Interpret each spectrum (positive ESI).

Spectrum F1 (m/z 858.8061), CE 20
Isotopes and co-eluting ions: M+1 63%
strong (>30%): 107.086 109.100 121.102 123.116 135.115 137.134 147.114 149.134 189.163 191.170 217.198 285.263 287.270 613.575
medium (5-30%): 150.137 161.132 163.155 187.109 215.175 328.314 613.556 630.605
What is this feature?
Tentatively the lipid CE 32:4 (C59H100O2, [M+NH4]+). Confidence 0.58. Observed at 9.7 min.
Assigned peaks: m/z 107.086 C8H11+ | m/z 109.100 C8H13+ | m/z 121.102 C9H13+ | m/z 123.116 C9H15+ | m/z 149.134 C11H17+ | m/z 161.132 C12H17+ | m/z 189.163 C14H21+ | m/z 613.575 C45H73+

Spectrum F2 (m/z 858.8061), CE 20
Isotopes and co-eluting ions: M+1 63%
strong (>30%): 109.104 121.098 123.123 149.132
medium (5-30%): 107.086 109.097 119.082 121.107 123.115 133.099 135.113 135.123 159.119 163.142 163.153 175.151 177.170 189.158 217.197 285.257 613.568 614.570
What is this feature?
Ion formula probably C59H104NO2+. A better scan would help confirm this. Some main peaks are unassigned, so the spectrum may be mixed. Observed at 9.7 min.

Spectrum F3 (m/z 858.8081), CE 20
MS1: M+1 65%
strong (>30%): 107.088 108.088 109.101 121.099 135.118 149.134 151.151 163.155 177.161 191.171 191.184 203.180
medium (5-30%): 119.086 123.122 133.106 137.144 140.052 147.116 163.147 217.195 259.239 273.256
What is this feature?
Ion formula probably C59H104NO2+. A better scan would help confirm this. Some main peaks are unassigned, so the spectrum may be mixed. Observed at 9.7 min.

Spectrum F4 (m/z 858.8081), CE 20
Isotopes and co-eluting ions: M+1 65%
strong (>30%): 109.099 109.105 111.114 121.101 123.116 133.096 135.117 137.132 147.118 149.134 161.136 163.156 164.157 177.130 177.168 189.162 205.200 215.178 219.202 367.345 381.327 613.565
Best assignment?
Ion formula probably C59H104NO2+. A better scan would help confirm this. Observed at 9.8 min.

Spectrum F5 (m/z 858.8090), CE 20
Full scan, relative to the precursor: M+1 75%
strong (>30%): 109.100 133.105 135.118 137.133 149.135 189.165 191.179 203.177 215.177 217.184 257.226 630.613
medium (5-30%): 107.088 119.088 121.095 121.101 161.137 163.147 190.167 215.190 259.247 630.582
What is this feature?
Ion formula probably C59H104NO2+. A better scan would help confirm this. Some main peaks are unassigned, so the spectrum may be mixed. Observed at 9.8 min.

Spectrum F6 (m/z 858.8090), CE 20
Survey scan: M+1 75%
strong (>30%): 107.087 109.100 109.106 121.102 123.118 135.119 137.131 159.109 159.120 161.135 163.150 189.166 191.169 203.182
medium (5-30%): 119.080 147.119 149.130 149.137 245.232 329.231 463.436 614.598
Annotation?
Ion formula probably C59H104NO2+. A better scan would help confirm this. Some main peaks are unassigned, so the spectrum may be mixed. Observed at 9.8 min.

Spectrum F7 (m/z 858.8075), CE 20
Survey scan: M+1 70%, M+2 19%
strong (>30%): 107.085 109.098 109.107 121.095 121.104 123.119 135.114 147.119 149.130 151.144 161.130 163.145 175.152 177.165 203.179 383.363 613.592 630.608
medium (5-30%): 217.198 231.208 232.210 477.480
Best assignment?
Ion formula probably C59H104NO2+. A better scan would help confirm this. Some main peaks are unassigned, so the spectrum may be mixed. Observed at 9.8 min.

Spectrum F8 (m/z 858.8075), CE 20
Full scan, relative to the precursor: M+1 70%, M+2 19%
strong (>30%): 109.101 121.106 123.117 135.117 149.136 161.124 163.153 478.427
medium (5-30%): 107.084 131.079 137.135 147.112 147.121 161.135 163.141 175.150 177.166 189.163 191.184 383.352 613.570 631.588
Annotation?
Ion formula probably C59H104NO2+. A better scan would help confirm this. Some main peaks are unassigned, so the spectrum may be mixed. Observed at 9.8 min.

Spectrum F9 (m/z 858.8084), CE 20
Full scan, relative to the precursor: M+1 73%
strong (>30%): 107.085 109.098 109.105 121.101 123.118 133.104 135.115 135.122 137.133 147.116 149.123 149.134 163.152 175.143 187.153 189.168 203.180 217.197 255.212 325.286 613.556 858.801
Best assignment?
Ion formula probably C59H104NO2+. A better scan would help confirm this. Observed at 9.8 min.

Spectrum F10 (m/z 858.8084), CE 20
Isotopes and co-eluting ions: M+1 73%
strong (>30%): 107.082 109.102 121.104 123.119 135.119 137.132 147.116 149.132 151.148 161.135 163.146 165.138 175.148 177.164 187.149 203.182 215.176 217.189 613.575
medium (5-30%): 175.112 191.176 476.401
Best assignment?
Ion formula probably C59H104NO2+. A better scan would help confirm this. Some main peaks are unassigned, so the spectrum may be mixed. Observed at 9.8 min.

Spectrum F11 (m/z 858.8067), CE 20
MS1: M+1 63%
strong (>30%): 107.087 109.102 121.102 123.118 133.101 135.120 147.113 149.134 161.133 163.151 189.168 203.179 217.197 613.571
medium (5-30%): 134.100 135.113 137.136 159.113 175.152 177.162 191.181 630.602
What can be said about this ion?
Ion formula probably C59H104NO2+. A better scan would help confirm this. Observed at 9.9 min.

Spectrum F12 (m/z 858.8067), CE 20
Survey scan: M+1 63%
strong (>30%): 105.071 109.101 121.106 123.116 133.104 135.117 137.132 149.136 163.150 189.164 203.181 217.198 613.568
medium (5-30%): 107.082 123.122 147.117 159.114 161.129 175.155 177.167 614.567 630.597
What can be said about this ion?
Ion formula probably C59H104NO2+. A better scan would help confirm this. Observed at 9.9 min.

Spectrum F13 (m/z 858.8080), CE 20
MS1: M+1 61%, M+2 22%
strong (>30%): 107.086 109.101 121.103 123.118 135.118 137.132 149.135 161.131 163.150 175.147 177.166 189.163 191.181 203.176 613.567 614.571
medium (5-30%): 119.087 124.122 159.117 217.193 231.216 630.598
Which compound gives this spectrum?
Ion formula probably C59H104NO2+. A better scan would help confirm this. Confidence 0.72. Observed at 9.9 min.
Assigned peaks: m/z 107.086 C8H11+ | m/z 109.101 C8H13+ | m/z 121.103 C9H13+ | m/z 123.118 C9H15+ | m/z 137.132 C10H17+ | m/z 159.117 C12H15+ | m/z 175.147 C13H19+ | m/z 189.163 C14H21+ | m/z 191.181 C14H23+ | m/z 217.193 C16H25+ | m/z 613.567 C45H73+ | m/z 614.571 C44H72N+ | m/z 630.598 C45H76N+

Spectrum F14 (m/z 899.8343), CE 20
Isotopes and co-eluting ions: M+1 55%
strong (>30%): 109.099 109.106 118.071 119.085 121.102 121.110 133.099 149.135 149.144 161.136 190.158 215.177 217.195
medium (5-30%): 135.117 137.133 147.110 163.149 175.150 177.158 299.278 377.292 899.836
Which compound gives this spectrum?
Ion formula probably C61H107N2O2+. This ion alone may not settle the call. Observed at 9.9 min.

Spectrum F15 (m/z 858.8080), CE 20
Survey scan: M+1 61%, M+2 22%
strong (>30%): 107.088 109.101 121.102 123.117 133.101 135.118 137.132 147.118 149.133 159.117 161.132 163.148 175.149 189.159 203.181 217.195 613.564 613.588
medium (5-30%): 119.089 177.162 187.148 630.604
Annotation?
Tentatively the lipid CE 32:4 (C59H100O2, [M+NH4]+). A better scan would help confirm this. Confidence 0.68. Observed at 9.9 min.
Assigned peaks: m/z 109.101 C8H13+ | m/z 121.102 C9H13+ | m/z 123.117 C9H15+ | m/z 133.101 C10H13+ | m/z 137.132 C10H17+ | m/z 147.118 C11H15+ | m/z 149.133 C11H17+ | m/z 159.117 C12H15+ | m/z 161.132 C12H17+ | m/z 163.148 C12H19+ | m/z 175.149 C13H19+ | m/z 177.162 C13H21+ | m/z 187.148 C14H19+ | m/z 203.181 C15H23+ | m/z 217.195 C16H25+ | m/z 613.588 C42H77O2+

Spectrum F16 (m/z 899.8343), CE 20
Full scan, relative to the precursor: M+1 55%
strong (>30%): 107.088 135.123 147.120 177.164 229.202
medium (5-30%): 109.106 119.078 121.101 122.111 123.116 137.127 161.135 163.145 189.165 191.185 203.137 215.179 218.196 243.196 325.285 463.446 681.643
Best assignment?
Ion formula probably C61H107N2O2+. This ion alone may not settle the call. Some main peaks are unassigned, so the spectrum may be mixed. Observed at 9.9 min.

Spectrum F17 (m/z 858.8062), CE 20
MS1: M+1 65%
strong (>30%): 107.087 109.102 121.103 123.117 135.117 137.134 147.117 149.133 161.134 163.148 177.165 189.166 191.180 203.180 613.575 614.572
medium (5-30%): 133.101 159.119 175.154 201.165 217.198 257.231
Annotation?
Tentatively the lipid CE 32:4 (C59H100O2, [M+NH4]+). A better scan would help confirm this. Confidence 0.68. Observed at 9.9 min.
Assigned peaks: m/z 109.102 C8H13+ | m/z 123.117 C9H15+ | m/z 133.101 C10H13+ | m/z 135.117 C10H15+ | m/z 137.134 C10H17+ | m/z 147.117 C11H15+ | m/z 149.133 C11H17+ | m/z 163.148 C12H19+ | m/z 177.165 C13H21+ | m/z 191.180 C14H23+ | m/z 201.165 C15H21+ | m/z 203.180 C15H23+ | m/z 613.575 C45H73+

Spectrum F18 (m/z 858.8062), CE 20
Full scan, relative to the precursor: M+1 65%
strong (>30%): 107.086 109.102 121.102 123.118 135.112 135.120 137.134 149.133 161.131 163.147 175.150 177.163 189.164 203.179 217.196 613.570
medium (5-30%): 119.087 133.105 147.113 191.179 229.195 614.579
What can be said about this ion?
Tentatively the lipid CE 32:4 (C59H100O2, [M+NH4]+). A better scan would help confirm this. Confidence 0.68. Observed at 9.9 min.
Assigned peaks: m/z 107.086 C8H11+ | m/z 109.102 C8H13+ | m/z 119.087 C9H11+ | m/z 121.102 C9H13+ | m/z 123.118 C9H15+ | m/z 137.134 C10H17+ | m/z 149.133 C11H17+ | m/z 161.131 C12H17+ | m/z 163.147 C12H19+ | m/z 177.163 C13H21+ | m/z 189.164 C14H21+ | m/z 191.179 C14H23+ | m/z 203.179 C15H23+ | m/z 217.196 C16H25+ | m/z 229.195 C17H25+ | m/z 613.570 C45H73+

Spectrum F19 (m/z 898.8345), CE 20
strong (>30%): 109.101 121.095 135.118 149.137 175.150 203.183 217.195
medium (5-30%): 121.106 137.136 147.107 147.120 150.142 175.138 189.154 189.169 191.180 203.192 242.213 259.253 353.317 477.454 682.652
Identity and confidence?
Small ions: 135.118 C10H15+, 109.101 C8H13+. Observed at 9.9 min.

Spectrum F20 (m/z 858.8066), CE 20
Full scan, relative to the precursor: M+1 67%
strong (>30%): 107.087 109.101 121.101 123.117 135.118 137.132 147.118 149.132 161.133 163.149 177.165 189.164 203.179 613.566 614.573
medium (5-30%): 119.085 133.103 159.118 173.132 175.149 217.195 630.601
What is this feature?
Ion formula probably C59H104NO2+. A better scan would help confirm this. Confidence 0.72. Observed at 9.9 min.
Assigned peaks: m/z 107.087 C8H11+ | m/z 109.101 C8H13+ | m/z 119.085 C9H11+ | m/z 121.101 C9H13+ | m/z 123.117 C9H15+ | m/z 135.118 C10H15+ | m/z 137.132 C10H17+ | m/z 147.118 C11H15+ | m/z 149.132 C11H17+ | m/z 159.118 C12H15+ | m/z 161.133 C12H17+ | m/z 163.149 C12H19+ | m/z 173.132 C13H17+ | m/z 175.149 C13H19+ | m/z 177.165 C13H21+ | m/z 189.164 C14H21+ | m/z 203.179 C15H23+ | m/z 217.195 C16H25+ | m/z 613.566 C45H73+ | m/z 630.601 C45H76N+

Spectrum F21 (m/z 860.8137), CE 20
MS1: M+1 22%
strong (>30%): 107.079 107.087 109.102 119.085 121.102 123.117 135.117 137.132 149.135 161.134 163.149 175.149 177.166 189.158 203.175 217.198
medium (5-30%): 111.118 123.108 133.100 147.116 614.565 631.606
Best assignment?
Ion formula probably C59H104NO2+. What was isolated is the M+2 isotope of that ion. Confidence 0.57. Observed at 9.9 min.

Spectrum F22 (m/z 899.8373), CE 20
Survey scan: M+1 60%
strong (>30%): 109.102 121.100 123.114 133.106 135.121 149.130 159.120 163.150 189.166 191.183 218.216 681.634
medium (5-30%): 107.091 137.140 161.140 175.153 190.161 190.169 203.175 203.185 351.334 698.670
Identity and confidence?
Ion formula probably C61H107N2O2+. This ion alone may not settle the call. Some main peaks are unassigned, so the spectrum may be mixed. Observed at 9.9 min.

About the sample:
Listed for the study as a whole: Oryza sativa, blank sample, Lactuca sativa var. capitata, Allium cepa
MS platform: Waters Xevo G2 Q-Tof
Sample: tissue: leaf, stem; organism: Allium fistulosum
Title: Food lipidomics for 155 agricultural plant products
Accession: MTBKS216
